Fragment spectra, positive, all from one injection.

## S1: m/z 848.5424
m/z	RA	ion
95.0902	5
101.0660	8
112.0802	5
146.9734	8
153.0910	5	C9H13O2+
184.0734	100
185.0741	5
190.1242	5	C12H16NO+
282.2939	5
310.2053	7
359.2215	5
423.1865	6
504.7782	5
597.4813	10
669.4632	8
712.5062	5
721.4744	12
722.4846	5
780.5425	23
781.5646	11
786.4528	6
789.4671	6	C42H71NaO10P+
791.4479	7
808.0208	10
846.5493	7
Ion formula probably C45H80NNaO10P+. This ion alone may not settle the call. Eluted at 8.0 min.

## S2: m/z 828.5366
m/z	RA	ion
87.0500	4
89.0686	5
117.0927	4
146.9768	4
182.1233	5
184.0744	100
185.0761	5
191.1254	5
249.1747	4
307.2039	4
574.3094	4
625.5077	4
647.4822	6	C39H68O5P+
649.5193	7
768.5961	3
771.5108	9
772.4707	4
773.4754	5
773.5219	5
813.5300	5
828.5370	6	C44H79NO11P+ (precursor)
Ion formula probably C44H79NO11P+. A better scan would help confirm this. Eluted at 8.1 min.

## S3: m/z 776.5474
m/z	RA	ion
86.1017	9
115.1157	5
131.0704	6	C6H11O3+
133.0956	5
146.1223	5
146.9839	100	C4H4O4P+
164.9888	11
165.1605	7
184.0727	41
185.0771	7
186.0769	5
203.1884	5
207.0664	5	C11H11O4+
211.1551	6
233.1083	6
237.2314	6
239.2479	5
259.1612	6
270.9892	9
305.2955	5
346.1980	6	C13H33NO7P+
373.0644	5
385.2773	6
387.3001	7	C22H44O3P+
575.5074	10
597.4839	54
598.5129	8
645.5048	5
698.3304	5
721.5040	28	C41H72NO7P+•
722.4781	5
723.5278	8	C42H76O7P+
772.5858	8
774.4843	5
Ion formula probably C45H79NO7P+. A better scan would help confirm this. Eluted at 8.1 min.

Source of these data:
Sample origin: Mus musculus
Acquired on: maXis 4G
Study design: Mice were gavaged with vehicle or bile acids (glycocholic, taurocholic, a mix of novel phenylalanocholic, leucocholic and tyrosocholic acids, and PLT). Feces, blood and gut and liver tissues were sampled to follow bile acid metabolism and distribution.
Sample: treatment: PLT bile acid gavage; material: blood; extract: methanol-water (7:3)
Data set: Bile acids gavage experiment
MassIVE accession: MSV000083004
